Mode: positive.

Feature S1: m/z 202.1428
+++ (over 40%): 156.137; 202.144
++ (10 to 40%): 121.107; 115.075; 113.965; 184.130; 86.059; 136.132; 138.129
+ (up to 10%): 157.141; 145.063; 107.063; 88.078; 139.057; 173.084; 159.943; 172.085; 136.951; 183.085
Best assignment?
Composition C10H20NO3+; not identified further. A better scan would help confirm this. Retention time: 0.7 min.

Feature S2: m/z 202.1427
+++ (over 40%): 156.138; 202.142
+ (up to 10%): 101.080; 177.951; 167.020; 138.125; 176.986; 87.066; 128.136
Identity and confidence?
Ion C10H20NO3+, likely [M+H]+ of C10H19NO3; structure open. Likely class: Carboxylic acids and derivatives. A better scan would help confirm this. Confidence 0.80. Retention time: 0.7 min.
Peak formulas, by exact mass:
202.142 = C10H20NO3+ (precursor)
156.138 = C9H18NO+ loss of CH2O2
Chance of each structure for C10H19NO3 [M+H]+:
13% 4-hydroxy-1-pentylpyrrolidine-2-carboxylic acid, CCCCCN1CC(O)CC1C(=O)O
87% other

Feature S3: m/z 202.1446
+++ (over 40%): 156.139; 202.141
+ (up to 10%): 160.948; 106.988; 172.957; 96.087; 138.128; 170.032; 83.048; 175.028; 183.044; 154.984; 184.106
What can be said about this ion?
Neutral losses: CH2O2 to 156.139. Ranked ion formulas (unconfirmed): C10H20NO3+ (score 0.75, explains 33%). The first would be C10H19NO3 as [M+H]+. If C10H20NO3+: main product ions: 156.139 C9H18NO+, 138.128 C9H16N+. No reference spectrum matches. Retention time: 0.7 min.

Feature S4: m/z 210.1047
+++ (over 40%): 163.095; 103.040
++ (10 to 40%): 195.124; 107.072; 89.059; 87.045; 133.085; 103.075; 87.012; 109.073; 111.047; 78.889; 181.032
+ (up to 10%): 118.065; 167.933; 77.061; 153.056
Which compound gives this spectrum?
By mass alone: 118.065 C8H8N+. No formula scored well. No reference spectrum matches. Retention time: 0.9 min.

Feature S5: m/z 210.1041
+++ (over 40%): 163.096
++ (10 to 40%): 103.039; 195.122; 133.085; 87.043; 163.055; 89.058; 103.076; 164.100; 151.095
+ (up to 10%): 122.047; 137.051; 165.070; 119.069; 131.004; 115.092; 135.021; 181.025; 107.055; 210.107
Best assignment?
By mass alone: 163.055 C13H7+. No formula scored well. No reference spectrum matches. Retention time: 0.9 min.

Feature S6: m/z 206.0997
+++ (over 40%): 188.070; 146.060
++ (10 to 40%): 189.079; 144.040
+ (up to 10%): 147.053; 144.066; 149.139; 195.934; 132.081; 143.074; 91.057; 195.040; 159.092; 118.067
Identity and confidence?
By mass alone: 132.081 C9H10N+. No formula scored well. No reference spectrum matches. Retention time: 1.4 min.

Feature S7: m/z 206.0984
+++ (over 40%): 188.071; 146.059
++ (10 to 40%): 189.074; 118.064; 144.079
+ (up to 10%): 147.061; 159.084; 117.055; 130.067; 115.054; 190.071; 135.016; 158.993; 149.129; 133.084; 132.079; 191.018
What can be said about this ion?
By mass alone: 118.064 C8H8N+, 115.054 C9H7+. No formula scored well. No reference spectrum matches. Retention time: 1.4 min.

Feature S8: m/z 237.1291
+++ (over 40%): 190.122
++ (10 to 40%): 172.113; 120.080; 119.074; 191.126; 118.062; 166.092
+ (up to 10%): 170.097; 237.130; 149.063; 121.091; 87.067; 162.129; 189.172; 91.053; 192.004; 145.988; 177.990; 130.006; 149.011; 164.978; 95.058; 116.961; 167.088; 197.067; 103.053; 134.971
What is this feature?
No formula scored well. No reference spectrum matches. Retention time: 1.5 min.

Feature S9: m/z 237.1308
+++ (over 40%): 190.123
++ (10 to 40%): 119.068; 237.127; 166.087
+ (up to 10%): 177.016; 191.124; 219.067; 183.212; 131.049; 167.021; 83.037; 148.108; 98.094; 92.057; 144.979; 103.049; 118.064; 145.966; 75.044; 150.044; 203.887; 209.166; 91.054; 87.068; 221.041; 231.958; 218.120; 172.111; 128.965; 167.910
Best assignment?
By mass alone: 148.108 C5H14N3O2+. No formula scored well. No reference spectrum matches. Retention time: 1.5 min.

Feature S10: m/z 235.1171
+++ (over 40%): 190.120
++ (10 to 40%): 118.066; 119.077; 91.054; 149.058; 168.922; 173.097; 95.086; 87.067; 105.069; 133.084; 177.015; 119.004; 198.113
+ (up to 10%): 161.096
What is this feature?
By mass alone: 95.086 C7H11+. No formula scored well. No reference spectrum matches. Retention time: 1.6 min.

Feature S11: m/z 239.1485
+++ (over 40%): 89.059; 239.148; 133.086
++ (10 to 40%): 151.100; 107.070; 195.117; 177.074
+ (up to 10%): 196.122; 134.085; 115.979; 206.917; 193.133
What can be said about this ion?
[M+H]+ of C10H22O6, probably pentaethylene glycol, OCCOCCOCCOCCOCCO. A better scan would help confirm this. Confidence 0.86. Retention time: 1.7 min.
Peak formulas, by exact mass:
239.148 = C10H23O6+ (precursor)
107.070 = C4H11O3+ from *OCCOCCO
89.059 = C4H9O2+ from *CCOCCO
Chance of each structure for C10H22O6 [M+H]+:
86% pentaethylene glycol, OCCOCCOCCOCCOCCO
14% other

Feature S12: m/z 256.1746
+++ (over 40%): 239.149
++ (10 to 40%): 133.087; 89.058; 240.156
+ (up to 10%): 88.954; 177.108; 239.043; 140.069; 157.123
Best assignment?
[M+NH4]+ of C10H22O6, probably pentaethylene glycol, OCCOCCOCCOCCOCCO. A better scan would help confirm this. Confidence 0.81. Retention time: 1.7 min.
Peak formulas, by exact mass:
239.149 = C10H23O6+ loss of NH3
Chance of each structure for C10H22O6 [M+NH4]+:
81% pentaethylene glycol, OCCOCCOCCOCCOCCO
19% other

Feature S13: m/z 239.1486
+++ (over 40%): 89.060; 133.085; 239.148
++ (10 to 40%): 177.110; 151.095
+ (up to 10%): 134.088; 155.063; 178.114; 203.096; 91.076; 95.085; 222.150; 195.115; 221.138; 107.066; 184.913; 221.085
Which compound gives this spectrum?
[M+H]+ of C10H22O6, probably pentaethylene glycol, OCCOCCOCCOCCOCCO. Confidence 0.74. Retention time: 1.7 min.
Peak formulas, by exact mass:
239.148 = C10H23O6+ (precursor)
151.095 = C6H15O4+ from *OCCOCCOCCO
89.060 = C4H9O2+ from *CCOCCO
Chance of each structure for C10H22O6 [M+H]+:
74% pentaethylene glycol, OCCOCCOCCOCCOCCO
26% other

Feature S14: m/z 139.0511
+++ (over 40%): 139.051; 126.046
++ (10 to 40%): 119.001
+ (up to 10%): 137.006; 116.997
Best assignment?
Tentative composition C6H7N2O2+. A better scan would help confirm this. Retention time: 1.7 min.

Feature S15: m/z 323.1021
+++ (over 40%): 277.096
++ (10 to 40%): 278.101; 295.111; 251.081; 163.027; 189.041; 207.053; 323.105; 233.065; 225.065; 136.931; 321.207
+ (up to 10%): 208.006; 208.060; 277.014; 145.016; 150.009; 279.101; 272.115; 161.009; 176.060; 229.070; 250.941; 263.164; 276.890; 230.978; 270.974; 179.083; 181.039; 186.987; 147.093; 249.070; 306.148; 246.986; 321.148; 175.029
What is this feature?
Tentative composition C18H15N2O4+. A better scan would help confirm this. Confidence 0.72. Retention time: 1.7 min.
Peak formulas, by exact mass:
323.105 = C18H15N2O4+ (precursor)
277.096 = C17H13N2O2+ loss of CH2O2
251.081 = C15H11N2O2+ loss of C3H4O2
225.065 = C13H9N2O2+ loss of C5H6O2
207.053 = C10H9NO4+•
189.041 = C10H7NO3+•
163.027 = C8H5NO3+•

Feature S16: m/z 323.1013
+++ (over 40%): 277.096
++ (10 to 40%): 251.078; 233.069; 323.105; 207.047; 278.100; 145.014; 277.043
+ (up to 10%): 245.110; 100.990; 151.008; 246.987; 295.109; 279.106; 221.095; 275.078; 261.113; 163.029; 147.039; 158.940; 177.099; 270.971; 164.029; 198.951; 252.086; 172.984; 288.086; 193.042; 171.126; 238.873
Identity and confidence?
Tentative composition C18H15N2O4+. A better scan would help confirm this. Confidence 0.73. Retention time: 1.8 min.
Peak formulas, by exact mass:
323.105 = C18H15N2O4+ (precursor)
277.096 = C17H13N2O2+ loss of CH2O2
233.069 = C15H9N2O+ loss of C3H6O3
221.095 = C16H13O+
147.039 = C4H7N2O4+

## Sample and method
Source: Homo sapiens
MS platform: maXis impact HD
Method: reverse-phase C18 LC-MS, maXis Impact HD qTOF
Material: stool (fecal swab)
Extract: 90% ethanol-water
Study: American Gut Phase 1 - Metabolomics
MassIVE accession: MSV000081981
